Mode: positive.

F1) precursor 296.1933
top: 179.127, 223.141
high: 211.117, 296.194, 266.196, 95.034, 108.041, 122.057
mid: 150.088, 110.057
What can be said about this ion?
[M+Na]+ of C13H27N3O3, probably Fragin, CCCCCCCC(=O)NCC(C(C)C)[N+]([O-])=NO. Another ion of the same compound would help confirm this. Confidence 0.77. Retention 9.2 min.
Assigned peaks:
- m/z 108.041 C4H7NNaO+ loss of C9H20N2O2
- m/z 110.057 C4H9NNaO+ loss of C9H18N2O2
- m/z 122.057 C5H9NNaO+ loss of C8H18N2O2
- m/z 150.088 C7H13NNaO+ loss of C6H14N2O2
- m/z 223.141 C10H20N2NaO2+ loss of C3H7NO
- m/z 296.194 precursor

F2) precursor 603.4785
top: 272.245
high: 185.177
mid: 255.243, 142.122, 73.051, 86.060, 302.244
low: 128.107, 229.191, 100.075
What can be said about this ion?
Ion formula probably C30H63N6O6+. Confidence 0.82. Retention 11.3 min.
Assigned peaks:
- m/z 86.060 C4H8NO+
- m/z 142.122 C8H16NO+
- m/z 255.243 C15H31N2O+
- m/z 302.244 C15H32N3O3+
Candidates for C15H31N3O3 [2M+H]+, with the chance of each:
- CCCCCCCCCC(=O)NCC(C(C)C)[N+]([O-])=NO (in silico) 21%
- other 79%

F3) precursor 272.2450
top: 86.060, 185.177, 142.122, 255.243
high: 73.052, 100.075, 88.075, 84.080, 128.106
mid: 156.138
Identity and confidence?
Not annotated. Retention 11.2 min.

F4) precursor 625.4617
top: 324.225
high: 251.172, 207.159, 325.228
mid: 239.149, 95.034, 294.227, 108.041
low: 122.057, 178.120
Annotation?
Ion formula probably C30H62N6NaO6+. Confidence 0.80. Retention 11.2 min.
Assigned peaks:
- m/z 108.041 C4H7NNaO+

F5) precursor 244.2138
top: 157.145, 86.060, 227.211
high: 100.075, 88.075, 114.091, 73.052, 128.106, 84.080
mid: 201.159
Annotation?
No confident match or formula. Retention 9.2 min.

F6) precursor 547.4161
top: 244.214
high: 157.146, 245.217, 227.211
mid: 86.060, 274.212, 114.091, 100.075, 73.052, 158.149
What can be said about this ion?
Ion formula probably C26H55N6O6+. Confidence 0.77. Retention 9.2 min.
Assigned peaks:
- m/z 86.060 C4H8NO+
- m/z 100.075 C5H10NO+
- m/z 114.091 C6H12NO+
- m/z 227.211 C13H27N2O+
- m/z 274.212 C13H28N3O3+
Candidates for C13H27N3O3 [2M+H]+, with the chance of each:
- Fragin, CCCCCCCC(=O)NCC(C(C)C)[N+]([O-])=NO 30%
- other 70%

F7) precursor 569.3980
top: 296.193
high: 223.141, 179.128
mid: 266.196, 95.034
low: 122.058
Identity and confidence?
Ion formula probably C26H54N6NaO6+. Confidence 0.76. Retention 10.5 min.

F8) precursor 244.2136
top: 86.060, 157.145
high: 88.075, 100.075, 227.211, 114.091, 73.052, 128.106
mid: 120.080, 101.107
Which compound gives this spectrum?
By mass alone: 101.107 C5H13N2+. Retention 10.4 min.

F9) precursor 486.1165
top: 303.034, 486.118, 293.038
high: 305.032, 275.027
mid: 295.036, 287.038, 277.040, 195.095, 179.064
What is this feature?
Tentative formulas, best first: C19H24N3O10S+ (score 0.13, explains 100%). Retention 18.2 min.

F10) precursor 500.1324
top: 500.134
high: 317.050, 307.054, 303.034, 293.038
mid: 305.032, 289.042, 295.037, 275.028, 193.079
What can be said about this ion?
Tentative formulas, best first: C20H26N3O10S+ (score 0.10, explains 100%). Retention 18.5 min.

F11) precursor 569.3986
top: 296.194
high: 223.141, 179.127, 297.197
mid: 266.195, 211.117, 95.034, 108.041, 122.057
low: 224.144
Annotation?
Ion formula probably C26H54N6NaO6+. Confidence 0.76. Retention 9.2 min.
Assigned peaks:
- m/z 108.041 C4H7NNaO+
- m/z 122.057 C5H9NNaO+

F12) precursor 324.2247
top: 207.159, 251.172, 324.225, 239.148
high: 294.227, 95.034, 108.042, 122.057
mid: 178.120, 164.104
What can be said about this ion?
Likely formula C15H31N3O3 ([M+Na]+, ion C15H31N3NaO3+). Another ion of the same compound would help confirm this. Confidence 0.82. Retention 11.2 min.
Assigned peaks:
- m/z 108.042 C4H7NNaO+
- m/z 122.057 C5H9NNaO+
- m/z 164.104 C8H15NNaO+ loss of C7H16N2O2
- m/z 178.120 C9H17NNaO+ loss of C6H14N2O2
- m/z 251.172 C12H24N2NaO2+ loss of C3H7NO
- m/z 324.225 precursor

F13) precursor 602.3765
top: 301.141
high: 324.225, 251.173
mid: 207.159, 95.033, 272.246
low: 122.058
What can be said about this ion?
Tentative formulas, best first: C29H58NNaO8P+ (score 0.14, explains 100%). Retention 12.6 min.

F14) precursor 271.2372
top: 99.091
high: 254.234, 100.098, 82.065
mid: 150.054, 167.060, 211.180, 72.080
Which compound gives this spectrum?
Tentative formulas, best first: C15H31N2O2+ (score 0.68, explains 81%). Top candidate: [M+H]+ of C15H30N2O2. Under C15H31N2O2+: assigned ions: 211.180 C12H23N2O+, 99.091 C5H11N2+, 82.065 C5H8N+, 72.080 C4H10N+. Retention 10.7 min.

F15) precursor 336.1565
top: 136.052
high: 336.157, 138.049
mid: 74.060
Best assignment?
Ion formula probably C19H23NNaO3+. Confidence 0.51. Retention 9.5 min.
Assigned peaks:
- m/z 74.060 C3H8NO+
- m/z 136.052 C8H8O2+•
- m/z 336.157 precursor

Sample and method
Species: Burkholderia cenocepacia
Acquired on: impact II
Extract: ethyl acetate
Medium: LB
Time: 24 h
Strain: K562
Dataset: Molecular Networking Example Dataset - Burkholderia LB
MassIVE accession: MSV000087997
